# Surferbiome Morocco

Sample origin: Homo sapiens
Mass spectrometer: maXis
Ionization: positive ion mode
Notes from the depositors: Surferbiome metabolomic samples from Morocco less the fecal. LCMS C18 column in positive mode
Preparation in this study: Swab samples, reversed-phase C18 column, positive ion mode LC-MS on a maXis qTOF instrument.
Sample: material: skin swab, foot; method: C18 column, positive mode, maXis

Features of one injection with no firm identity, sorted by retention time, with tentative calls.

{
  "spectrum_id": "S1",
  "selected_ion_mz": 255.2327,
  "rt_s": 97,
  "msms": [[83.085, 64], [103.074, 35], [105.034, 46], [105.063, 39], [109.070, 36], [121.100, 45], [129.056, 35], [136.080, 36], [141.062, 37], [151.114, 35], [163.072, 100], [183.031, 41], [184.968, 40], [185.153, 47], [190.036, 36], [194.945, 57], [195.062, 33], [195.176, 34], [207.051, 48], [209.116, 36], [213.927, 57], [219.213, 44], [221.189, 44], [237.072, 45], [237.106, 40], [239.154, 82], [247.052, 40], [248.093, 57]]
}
Best ion formula, uncertain: C16H31O2+. Some main peaks are unassigned, so the spectrum may be mixed.

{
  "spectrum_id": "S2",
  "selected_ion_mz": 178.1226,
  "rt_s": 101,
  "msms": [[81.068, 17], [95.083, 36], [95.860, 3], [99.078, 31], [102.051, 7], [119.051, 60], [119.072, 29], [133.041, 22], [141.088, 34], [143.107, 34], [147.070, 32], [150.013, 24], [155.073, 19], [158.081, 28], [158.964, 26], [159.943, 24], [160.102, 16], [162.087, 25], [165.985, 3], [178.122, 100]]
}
Best ion formula, uncertain: C11H16NO+. A better scan would help confirm this. Some main peaks are unassigned, so the spectrum may be mixed.

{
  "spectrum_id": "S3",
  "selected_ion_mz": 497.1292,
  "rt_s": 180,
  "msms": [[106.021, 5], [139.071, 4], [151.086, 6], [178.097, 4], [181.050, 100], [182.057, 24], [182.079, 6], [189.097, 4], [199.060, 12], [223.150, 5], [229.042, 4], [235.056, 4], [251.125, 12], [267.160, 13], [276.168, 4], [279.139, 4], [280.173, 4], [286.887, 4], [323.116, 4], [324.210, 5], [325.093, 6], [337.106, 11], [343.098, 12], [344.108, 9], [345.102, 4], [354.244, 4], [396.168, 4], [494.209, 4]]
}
Tentatively COc1cc(C(=O)OCC2OC(Oc3cc(C(=O)O)ccc3O)C(O)C(O)C2O)cc(OC)c1O or a related isomer (C22H24O13, [M+H]+). Likely class: Tannins. A better scan would help confirm this. Estimated probability 0.52.
Fragment ions: 325.093 C15H17O8+ | 323.116 C16H19O7+ | 279.139 C19H19O2+ | 223.150 C17H19+ | 199.060 C9H11O5+ | 181.050 C9H9O4+
